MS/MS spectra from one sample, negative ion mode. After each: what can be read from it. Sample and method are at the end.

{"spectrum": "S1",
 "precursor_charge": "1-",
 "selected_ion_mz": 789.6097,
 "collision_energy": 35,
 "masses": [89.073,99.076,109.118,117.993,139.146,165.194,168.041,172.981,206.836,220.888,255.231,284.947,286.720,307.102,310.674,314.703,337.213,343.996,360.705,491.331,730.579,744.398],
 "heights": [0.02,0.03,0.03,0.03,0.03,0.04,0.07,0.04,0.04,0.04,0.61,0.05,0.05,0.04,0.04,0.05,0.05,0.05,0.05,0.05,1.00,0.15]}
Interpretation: Probably SM 37:1;O2, C42H85N2O6P, as [M+HCOO]-. This scan alone may not settle the call. (p = 0.81). It comes off at 478 s.
Fragment ions: 168.041: C4H11NO4P-; 255.231: C16H31O2-; 730.579: C41H81NO7P- (C2H5NO lost)

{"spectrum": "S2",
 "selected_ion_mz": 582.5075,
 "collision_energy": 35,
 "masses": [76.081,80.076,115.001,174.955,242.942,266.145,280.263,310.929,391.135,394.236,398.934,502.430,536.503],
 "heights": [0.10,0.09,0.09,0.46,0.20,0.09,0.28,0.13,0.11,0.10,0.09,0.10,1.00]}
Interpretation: Ion formula C35H68NO5-; adduct and structure open. Likely class: Sphingolipids. This scan alone may not settle the call. (p = 0.98). It comes off at 478 s.
Fragment ions: 280.263: C18H34NO-; 536.503: C34H66NO3- (CH2O2 lost)

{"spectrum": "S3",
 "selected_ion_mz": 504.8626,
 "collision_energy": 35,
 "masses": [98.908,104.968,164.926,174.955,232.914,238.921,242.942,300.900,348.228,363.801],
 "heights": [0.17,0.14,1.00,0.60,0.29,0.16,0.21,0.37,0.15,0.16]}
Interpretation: Reads as inorganic or metal-containing ion. (p = 0.80). It comes off at 479 s.

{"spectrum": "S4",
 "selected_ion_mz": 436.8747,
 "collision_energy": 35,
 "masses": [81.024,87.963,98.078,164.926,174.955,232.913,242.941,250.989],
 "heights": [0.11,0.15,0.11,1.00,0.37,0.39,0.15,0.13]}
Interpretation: Reads as inorganic or metal-containing ion. (p = 0.80). It comes off at 479 s.

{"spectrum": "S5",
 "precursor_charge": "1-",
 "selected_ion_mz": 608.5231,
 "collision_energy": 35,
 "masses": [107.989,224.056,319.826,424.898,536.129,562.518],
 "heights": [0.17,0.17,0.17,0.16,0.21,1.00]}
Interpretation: Tentative composition C37H70NO5-. (p = 0.75). It comes off at 480 s.
Fragment ions: 562.518: C36H68NO3- (CH2O2 lost)

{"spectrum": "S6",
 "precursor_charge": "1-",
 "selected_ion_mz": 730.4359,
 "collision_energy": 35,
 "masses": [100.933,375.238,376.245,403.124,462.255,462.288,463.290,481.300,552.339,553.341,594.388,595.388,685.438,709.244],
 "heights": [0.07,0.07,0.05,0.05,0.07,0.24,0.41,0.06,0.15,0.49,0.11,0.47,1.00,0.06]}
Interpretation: Candidate ion formulas, none certain: C37H64NO13- (92% of fragment height). It comes off at 480 s.

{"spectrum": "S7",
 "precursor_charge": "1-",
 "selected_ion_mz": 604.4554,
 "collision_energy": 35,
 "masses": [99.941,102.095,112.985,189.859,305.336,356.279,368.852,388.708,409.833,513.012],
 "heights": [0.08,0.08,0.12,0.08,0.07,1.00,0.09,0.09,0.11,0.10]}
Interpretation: Candidate ion formulas, none certain: C36H62NO6- (27% of fragment height). It comes off at 481 s.

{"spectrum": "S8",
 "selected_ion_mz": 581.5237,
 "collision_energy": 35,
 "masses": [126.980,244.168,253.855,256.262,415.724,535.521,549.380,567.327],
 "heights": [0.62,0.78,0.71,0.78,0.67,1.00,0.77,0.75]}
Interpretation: Ion formula C35H69N2O4-; adduct and structure open. This scan alone may not settle the call. Some main peaks are unassigned, so the spectrum may be mixed. It comes off at 481 s.

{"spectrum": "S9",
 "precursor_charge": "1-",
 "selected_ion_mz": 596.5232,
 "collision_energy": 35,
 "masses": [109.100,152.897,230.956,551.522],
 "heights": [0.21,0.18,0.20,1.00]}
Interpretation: Reads as inorganic or metal-containing ion. (p = 0.65). It comes off at 482 s.

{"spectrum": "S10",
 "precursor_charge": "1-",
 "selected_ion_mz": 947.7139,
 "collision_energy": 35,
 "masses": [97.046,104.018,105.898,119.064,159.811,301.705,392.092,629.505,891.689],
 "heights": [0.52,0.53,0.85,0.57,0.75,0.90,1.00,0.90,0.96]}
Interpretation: Tentative composition C63H95O6-. Some main peaks are unassigned, so the spectrum may be mixed. It comes off at 483 s.

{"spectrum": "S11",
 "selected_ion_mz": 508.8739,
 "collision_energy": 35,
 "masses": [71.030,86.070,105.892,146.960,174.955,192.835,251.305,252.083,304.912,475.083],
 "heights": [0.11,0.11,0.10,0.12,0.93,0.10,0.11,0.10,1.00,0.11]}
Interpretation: Reads as inorganic or metal-containing ion. (p = 0.80) The spectrum may be mixed. It comes off at 483 s.

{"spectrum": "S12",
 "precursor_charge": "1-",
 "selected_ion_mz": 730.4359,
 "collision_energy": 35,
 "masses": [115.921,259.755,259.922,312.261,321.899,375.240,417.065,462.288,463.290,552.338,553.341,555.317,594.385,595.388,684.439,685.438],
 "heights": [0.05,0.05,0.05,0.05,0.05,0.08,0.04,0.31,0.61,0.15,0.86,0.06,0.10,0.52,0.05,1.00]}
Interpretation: Candidate ion formulas, none certain: C37H64NO13- (81% of fragment height). It comes off at 484 s.

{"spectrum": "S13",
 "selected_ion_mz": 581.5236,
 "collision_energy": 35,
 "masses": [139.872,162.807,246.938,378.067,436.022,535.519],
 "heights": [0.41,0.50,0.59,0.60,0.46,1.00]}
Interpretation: Ion formula C35H69N2O4-; adduct and structure open. This scan alone may not settle the call. Some main peaks are unassigned, so the spectrum may be mixed. The spectrum may be mixed. It comes off at 484 s.

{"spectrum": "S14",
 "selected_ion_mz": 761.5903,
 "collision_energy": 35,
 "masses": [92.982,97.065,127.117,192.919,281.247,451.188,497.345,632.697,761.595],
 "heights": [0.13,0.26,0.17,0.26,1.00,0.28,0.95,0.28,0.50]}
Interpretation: Tentative composition C46H81O8-. It comes off at 486 s.
Fragment ions: 92.982: CHO5-; 97.065: C6H9O-; 281.247: C18H33O2-; 497.345: C28H49O7-; 761.595: C46H81O8- (precursor)

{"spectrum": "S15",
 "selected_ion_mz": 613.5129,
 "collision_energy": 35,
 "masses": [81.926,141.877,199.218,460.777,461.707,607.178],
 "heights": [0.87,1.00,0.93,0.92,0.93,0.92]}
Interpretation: Reads as inorganic or metal-containing ion. (p = 0.65). It comes off at 487 s.

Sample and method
Source: Homo sapiens
MS platform: Obitrap ID-X Tribrid
Clinical group: deceased body donor
Time: 2-10 days (fresh, pre-placement)
Material: tibial bone
Decomposition stage: Fresh
Method: HILIC, negative ESI, metabolomics
Title: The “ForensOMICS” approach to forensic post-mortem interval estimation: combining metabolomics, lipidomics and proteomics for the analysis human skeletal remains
